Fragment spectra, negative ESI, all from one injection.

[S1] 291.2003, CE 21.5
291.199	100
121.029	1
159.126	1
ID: Composition C15H31O3S-; not identified further. A better scan would help confirm this. RT 91 s.

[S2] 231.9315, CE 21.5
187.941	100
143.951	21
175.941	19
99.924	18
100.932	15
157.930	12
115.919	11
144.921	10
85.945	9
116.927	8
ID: Reads as inorganic or metal-containing ion. Confidence 0.80. RT 93 s.

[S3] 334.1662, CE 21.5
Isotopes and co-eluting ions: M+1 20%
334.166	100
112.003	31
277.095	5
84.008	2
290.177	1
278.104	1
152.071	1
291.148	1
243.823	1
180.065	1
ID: Best ion formula, uncertain: C18H24NO5-. RT 94 s.

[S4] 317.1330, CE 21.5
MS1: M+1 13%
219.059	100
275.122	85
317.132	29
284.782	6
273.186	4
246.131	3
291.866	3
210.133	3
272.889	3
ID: Ion C17H21N2O2S-, likely [M-H]- of C17H22N2O2S; structure open. A better scan would help confirm this. Confidence 0.77. RT 94 s.
Fragment ions: m/z 317.132 C17H21N2O2S- precursor; m/z 275.122 C15H19N2OS- (C2H2O lost); m/z 219.059 C11H11N2OS- (C6H10O lost)

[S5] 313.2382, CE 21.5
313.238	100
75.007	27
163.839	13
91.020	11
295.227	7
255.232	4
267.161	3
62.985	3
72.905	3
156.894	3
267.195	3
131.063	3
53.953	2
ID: Best ion formula, uncertain: C18H33O4-. The spectrum may be mixed. RT 93 s.

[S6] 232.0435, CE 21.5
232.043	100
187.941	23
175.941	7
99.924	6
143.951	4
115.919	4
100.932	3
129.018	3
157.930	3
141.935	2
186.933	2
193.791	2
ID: Reads as inorganic or metal-containing ion. Confidence 0.80. RT 91 s.

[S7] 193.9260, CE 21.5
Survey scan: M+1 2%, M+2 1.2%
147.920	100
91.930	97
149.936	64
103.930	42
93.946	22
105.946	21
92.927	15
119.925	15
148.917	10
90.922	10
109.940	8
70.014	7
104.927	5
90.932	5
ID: Reads as inorganic or metal-containing ion. Confidence 0.80. RT 94 s.

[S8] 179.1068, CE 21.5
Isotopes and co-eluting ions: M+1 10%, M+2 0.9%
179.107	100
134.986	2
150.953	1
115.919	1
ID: Reads as inorganic or metal-containing ion. Confidence 0.80. RT 93 s.

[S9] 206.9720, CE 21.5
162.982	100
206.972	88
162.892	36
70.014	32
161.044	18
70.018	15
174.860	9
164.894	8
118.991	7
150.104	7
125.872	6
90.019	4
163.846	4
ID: Reads as inorganic or metal-containing ion. Confidence 0.80. The spectrum may be mixed. RT 93 s.

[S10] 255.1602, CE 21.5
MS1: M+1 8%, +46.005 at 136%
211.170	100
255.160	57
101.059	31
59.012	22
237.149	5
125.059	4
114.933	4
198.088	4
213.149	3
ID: Ion C14H23O4-, likely [M-H]- of C14H24O4; structure open. Confidence 0.77. RT 91 s.
Fragment ions: m/z 255.160 C14H23O4- precursor; m/z 211.170 C13H23O2- (CO2 lost)

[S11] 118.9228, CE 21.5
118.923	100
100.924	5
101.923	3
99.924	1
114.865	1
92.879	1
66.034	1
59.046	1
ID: Reads as inorganic or metal-containing ion. Confidence 0.80. RT 92 s.

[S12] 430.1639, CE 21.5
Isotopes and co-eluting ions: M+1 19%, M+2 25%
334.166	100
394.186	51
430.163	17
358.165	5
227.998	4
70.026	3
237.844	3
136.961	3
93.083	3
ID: Best ion formula, uncertain: C20H29ClNO7-. This ion alone may not settle the call. Confidence 0.76. RT 94 s.
Fragment ions: m/z 430.163 C20H29ClNO7- precursor; m/z 394.186 C20H28NO7- (HCl lost); m/z 358.165 C20H24NO5- (H5ClO2 lost); m/z 334.166 C18H24NO5- (C2H5ClO2 lost)

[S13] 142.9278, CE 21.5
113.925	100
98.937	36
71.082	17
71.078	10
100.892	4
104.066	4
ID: Reads as inorganic or metal-containing ion. Confidence 0.80. RT 92 s.

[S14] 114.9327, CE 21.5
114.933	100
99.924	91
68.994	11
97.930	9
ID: Reads as inorganic or metal-containing ion. A better scan would help confirm this. Confidence 0.78. RT 92 s.

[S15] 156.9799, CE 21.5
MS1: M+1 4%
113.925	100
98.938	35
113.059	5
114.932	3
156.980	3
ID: Reads as inorganic or metal-containing ion. Confidence 0.80. RT 92 s.

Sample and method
Organism or sample type: Solanum lycopersicum
Acquired on: Thermo Q Exactive Plus Orbitrap
Strain: Moneymaker
Material: roots
Treatment: hypoxia (48 h waterlogging)
Method: C30 reversed phase, negative mode
Extract: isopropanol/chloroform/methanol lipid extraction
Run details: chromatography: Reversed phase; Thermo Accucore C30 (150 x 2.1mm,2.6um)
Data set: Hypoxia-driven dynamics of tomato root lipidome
